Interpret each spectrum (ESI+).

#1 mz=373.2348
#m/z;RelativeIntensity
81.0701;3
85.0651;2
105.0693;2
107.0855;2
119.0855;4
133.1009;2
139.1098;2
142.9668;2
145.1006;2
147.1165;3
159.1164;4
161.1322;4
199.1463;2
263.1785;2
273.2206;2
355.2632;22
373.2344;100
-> Tentative composition C21H34NaO4+. Confidence 0.50. Retention 304 s.
Peak assignments: 373.2344 C21H34NaO4+ (precursor) | 273.2206 C19H29O+ | 263.1785 C20H23+ | 161.1322 C12H17+ | 159.1164 C12H15+ | 147.1165 C11H15+ | 145.1006 C11H13+ | 139.1098 C7H16NaO+ | 133.1009 C10H13+ | 119.0855 C9H11+ | 107.0855 C8H11+ | 105.0693 C8H9+ | 85.0651 C5H9O+ | 81.0701 C6H9+
Chance of each structure for C21H34O4 [M+Na]+: Tetrahydrocorticosterone, CC12CC(O)C3C(CCC4CC(O)CCC43C)C1CCC2C(=O)CO, p=38% | none of these, p=62%

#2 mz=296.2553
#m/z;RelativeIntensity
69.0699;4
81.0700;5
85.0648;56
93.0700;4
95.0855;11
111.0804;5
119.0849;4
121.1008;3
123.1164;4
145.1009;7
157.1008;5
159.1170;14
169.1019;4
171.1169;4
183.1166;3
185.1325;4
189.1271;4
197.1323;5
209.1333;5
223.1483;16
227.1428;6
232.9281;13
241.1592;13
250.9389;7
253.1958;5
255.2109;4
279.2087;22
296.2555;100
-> The ion is C16H35NNaO2+. This ion alone may not settle the call. Retention 303 s.

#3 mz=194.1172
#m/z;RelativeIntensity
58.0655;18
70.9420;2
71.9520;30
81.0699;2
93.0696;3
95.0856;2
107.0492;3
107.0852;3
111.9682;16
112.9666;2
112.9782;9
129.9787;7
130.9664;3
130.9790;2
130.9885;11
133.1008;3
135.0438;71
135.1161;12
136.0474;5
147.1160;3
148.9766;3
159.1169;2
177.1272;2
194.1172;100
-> Ion C11H16NO2+, likely [M]+ of C11H16NO2; structure open. Confidence 0.80. Retention 312 s.
Peak assignments: 194.1172 C11H16NO2+ (precursor) | 135.1161 C10H15+ | 135.0438 C8H7O2+ | 133.1008 C10H13+ | 107.0852 C8H11+ | 58.0655 C3H8N+
Chance of each structure for C11H16NO2 [M]+: (4-carboxyphenyl)methyl-trimethylazanium, C[N+](C)(C)Cc1ccc(C(=O)O)cc1, p=48% | (3-carboxyphenyl)methyl-trimethylazanium, C[N+](C)(C)Cc1cccc(C(=O)O)c1, p=3% | none of these, p=49%

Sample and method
Sample origin: Rattus norvegicus
MS platform: Q Exactive
Preparation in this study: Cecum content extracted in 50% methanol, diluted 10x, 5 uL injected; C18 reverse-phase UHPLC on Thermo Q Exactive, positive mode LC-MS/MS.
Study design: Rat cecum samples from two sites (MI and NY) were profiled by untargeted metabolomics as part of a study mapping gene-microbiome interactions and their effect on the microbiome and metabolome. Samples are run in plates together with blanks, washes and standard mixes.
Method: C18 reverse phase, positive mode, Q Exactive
Extract: 50% MeOH
Setting: site MI
Material: cecum
Project: CMI - SEED - Cecum Metabolomics
